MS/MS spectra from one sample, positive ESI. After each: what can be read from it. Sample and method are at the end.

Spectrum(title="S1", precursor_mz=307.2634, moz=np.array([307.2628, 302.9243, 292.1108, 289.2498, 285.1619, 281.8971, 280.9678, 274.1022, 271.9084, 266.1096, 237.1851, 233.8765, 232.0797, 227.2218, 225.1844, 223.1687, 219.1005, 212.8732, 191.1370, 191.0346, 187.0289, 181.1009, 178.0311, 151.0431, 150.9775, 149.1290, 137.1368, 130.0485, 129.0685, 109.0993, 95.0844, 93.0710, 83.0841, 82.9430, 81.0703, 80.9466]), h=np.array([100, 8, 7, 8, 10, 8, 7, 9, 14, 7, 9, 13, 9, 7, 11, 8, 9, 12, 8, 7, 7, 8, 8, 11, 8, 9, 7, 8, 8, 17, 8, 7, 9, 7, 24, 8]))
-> Composition C20H35O2+; not identified further. RT 7.5 min.

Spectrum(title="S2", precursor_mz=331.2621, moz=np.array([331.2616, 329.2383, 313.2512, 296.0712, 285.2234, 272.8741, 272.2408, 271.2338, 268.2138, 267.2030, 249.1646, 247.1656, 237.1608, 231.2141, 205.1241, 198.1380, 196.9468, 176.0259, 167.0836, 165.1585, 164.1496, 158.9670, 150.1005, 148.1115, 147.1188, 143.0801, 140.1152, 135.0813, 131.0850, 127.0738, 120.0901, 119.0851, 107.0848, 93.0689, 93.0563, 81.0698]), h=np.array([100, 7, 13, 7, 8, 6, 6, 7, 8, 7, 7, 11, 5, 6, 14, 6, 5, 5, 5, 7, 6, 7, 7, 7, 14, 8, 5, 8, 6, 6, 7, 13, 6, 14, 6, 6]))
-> Ion formula probably C22H35O2+. RT 7.5 min.

Spectrum(title="S3", precursor_mz=298.2736, moz=np.array([296.1468, 276.2503, 275.9825, 275.2535, 258.2537, 257.2466, 256.7493, 240.2384, 239.2335, 221.2235, 189.0909, 187.1649, 181.1578, 173.1486, 172.8646, 163.1510, 145.0979, 139.1133, 135.1135, 123.1171, 119.0522, 117.0917, 115.0697, 111.1163, 111.0777, 110.9182, 109.0992, 107.0685, 103.0751, 100.1204, 95.0854, 89.0611, 85.1002, 85.0607, 81.0679, 79.0526]), h=np.array([4, 6, 5, 30, 7, 100, 4, 16, 48, 6, 3, 4, 7, 5, 5, 4, 3, 7, 4, 4, 3, 5, 4, 5, 4, 3, 10, 3, 5, 3, 5, 6, 12, 4, 7, 4]), ion=["", "", "", "", "", "C16H33O2+", "", "", "", "", "", "", "C12H21O+", "", "", "", "", "", "", "", "", "", "", "C8H15+", "", "", "", "", "C5H11O2+", "", "C7H11+", "", "C6H13+", "", "", ""])
-> Ion formula probably C18H36NO2+. Another ion of the same compound would help confirm this. (p = 0.79). RT 7.7 min.

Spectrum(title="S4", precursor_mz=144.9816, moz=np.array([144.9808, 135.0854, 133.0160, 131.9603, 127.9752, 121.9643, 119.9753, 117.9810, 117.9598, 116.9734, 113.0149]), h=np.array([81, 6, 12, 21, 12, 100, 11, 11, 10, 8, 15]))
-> Likely inorganic or metal-containing ion. A better scan would help confirm this. (p = 0.78). RT 7.8 min.

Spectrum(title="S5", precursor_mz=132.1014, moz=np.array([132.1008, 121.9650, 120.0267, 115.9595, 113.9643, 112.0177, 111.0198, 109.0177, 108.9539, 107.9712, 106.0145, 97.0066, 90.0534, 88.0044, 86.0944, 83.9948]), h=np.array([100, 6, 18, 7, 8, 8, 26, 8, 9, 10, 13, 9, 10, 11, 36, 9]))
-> Composition C6H14NO2+; not identified further. RT 7.8 min.

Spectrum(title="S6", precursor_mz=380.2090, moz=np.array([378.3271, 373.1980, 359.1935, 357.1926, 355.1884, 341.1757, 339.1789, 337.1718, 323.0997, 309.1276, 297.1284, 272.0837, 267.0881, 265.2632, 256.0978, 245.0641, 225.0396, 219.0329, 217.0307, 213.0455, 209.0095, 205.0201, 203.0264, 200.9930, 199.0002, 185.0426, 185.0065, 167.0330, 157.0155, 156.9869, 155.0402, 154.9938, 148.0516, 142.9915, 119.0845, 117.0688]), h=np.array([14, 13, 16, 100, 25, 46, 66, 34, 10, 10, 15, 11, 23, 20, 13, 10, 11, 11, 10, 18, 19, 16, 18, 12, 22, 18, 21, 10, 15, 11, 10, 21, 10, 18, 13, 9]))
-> Low-mass fragments fit 119.0845 C9H11+, 117.0688 C9H9+. RT 8.0 min.

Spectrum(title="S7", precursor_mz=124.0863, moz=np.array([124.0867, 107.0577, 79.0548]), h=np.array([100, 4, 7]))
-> Ion formula probably C6H10N3+. A better scan would help confirm this. RT 8.0 min.

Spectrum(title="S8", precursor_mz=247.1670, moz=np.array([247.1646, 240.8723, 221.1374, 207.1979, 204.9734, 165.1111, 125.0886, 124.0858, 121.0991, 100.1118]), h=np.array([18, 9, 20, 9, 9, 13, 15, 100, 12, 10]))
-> The ion at 124.0858 would be the monomer if this is a proton-bound dimer. Low-mass fragments fit 124.0858 C6H10N3+, 100.1118 C6H14N+. RT 8.0 min.

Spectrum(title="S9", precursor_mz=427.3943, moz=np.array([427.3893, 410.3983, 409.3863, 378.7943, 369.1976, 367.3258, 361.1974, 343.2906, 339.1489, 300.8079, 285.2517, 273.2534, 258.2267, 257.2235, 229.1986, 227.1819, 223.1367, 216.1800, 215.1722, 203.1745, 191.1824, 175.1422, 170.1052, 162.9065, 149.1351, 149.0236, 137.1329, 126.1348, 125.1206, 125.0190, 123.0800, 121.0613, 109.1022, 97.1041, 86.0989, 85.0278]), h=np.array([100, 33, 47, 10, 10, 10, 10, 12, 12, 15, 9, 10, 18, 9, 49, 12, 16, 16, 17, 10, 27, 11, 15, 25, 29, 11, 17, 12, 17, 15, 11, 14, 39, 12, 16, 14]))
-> Low-mass fragments fit 123.0800 C8H11O+, 85.0278 C4H5O2+. RT 8.9 min.

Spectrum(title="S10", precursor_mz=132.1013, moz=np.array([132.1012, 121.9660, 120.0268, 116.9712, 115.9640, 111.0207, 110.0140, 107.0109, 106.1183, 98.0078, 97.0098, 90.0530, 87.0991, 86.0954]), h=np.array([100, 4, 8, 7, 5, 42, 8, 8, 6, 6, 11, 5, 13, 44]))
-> Likely formula C6H13NO2 ([M+H]+, ion C6H14NO2+). RT 9.0 min.

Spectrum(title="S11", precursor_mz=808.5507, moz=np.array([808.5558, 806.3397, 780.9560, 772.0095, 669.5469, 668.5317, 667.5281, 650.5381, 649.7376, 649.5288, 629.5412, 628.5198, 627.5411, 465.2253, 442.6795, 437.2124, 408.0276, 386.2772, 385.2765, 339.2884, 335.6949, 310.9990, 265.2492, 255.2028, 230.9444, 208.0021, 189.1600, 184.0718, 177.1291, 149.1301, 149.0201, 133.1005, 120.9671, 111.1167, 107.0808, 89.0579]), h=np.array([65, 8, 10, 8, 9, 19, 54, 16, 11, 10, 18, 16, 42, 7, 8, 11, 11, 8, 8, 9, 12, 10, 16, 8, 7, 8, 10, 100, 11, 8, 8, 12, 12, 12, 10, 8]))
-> Losses from the precursor: C2H8NO4P to 667.5281. Low-mass fragments fit 133.1005 C10H13+, 111.1167 C8H15+, 107.0808 C3H11N2O2+. RT 9.2 min.

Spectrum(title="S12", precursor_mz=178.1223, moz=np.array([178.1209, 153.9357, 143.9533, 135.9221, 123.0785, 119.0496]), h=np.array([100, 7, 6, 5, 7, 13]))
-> Composition C11H16NO+; not identified further. A better scan would help confirm this. RT 9.2 min.

Spectrum(title="S13", precursor_mz=750.5652, moz=np.array([750.5685, 748.5740, 748.5093, 747.5557, 747.4999, 746.5997, 726.8543, 606.5512, 605.5469, 578.5334, 577.5181, 577.4677, 576.5222, 565.4265, 564.5231, 563.4808, 543.4493, 465.8242, 425.3687, 391.2930, 355.8582, 341.3158, 338.0552, 313.2701, 303.8249, 253.0388, 185.0823, 185.0211, 184.0721, 146.0227, 138.1302, 133.0592, 125.0078, 116.0673, 87.0425, 86.0996]), h=np.array([32, 6, 6, 4, 3, 3, 2, 2, 5, 2, 10, 4, 3, 7, 2, 2, 2, 2, 2, 3, 2, 3, 5, 3, 3, 3, 2, 2, 100, 3, 3, 3, 4, 3, 3, 3]), ion=["C40H81NO9P+ precursor", "", "", "", "", "", "", "", "C39H73O4+", "", "C37H69O4+", "", "", "", "", "", "", "", "", "", "", "", "", "", "", "", "", "", "C5H15NO4P+", "", "", "", "", "", "", ""])
-> Tentatively the lipid PS O-34:0 (C40H80NO9P, [M+H]+). (p = 0.56). RT 9.4 min.

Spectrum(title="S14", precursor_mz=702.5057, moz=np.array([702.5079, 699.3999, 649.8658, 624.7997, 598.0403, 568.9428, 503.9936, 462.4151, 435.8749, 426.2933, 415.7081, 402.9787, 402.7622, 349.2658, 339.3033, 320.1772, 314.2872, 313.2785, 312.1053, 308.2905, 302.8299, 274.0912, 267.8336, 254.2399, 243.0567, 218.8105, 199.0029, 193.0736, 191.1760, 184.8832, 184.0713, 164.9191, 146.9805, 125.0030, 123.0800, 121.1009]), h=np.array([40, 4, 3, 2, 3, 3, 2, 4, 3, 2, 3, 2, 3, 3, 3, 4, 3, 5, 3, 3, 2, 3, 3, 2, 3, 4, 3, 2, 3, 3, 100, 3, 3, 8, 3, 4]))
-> Ion formula probably C38H73NO8P+. RT 9.4 min.

Spectrum(title="S15", precursor_mz=776.5808, moz=np.array([776.5791, 774.5928, 774.4994, 774.2798, 772.5833, 771.3135, 757.8301, 736.0488, 734.5454, 693.9756, 634.5728, 634.1544, 622.6445, 578.5122, 575.5115, 532.5560, 515.8047, 419.1426, 337.2757, 311.2444, 307.3064, 302.8184, 292.1035, 285.1516, 274.0943, 256.0902, 245.0751, 221.0580, 216.0079, 213.0123, 204.0895, 185.0757, 184.0719, 133.0623, 124.9972, 105.1084]), h=np.array([69, 12, 4, 2, 3, 2, 2, 2, 2, 1, 1, 2, 2, 2, 2, 2, 2, 2, 2, 2, 2, 2, 2, 2, 2, 2, 2, 2, 2, 1, 1, 11, 100, 2, 3, 1]), ion=["C42H83NO9P+ precursor", "", "", "", "", "", "", "", "", "", "", "", "", "", "", "", "", "", "", "", "", "", "", "", "", "", "", "", "", "", "", "", "C5H15NO4P+", "", "", ""])
-> Ion formula probably C42H83NO9P+. Likely class: Glycerophospholipids. (p = 0.59). RT 9.6 min.

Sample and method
Species: Mus musculus
MS platform: Bruker impact HD (Q-TOF)
Preparation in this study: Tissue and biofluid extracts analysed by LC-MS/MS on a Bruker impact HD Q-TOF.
Sample metadata: time: embryonic day 17.5
Project: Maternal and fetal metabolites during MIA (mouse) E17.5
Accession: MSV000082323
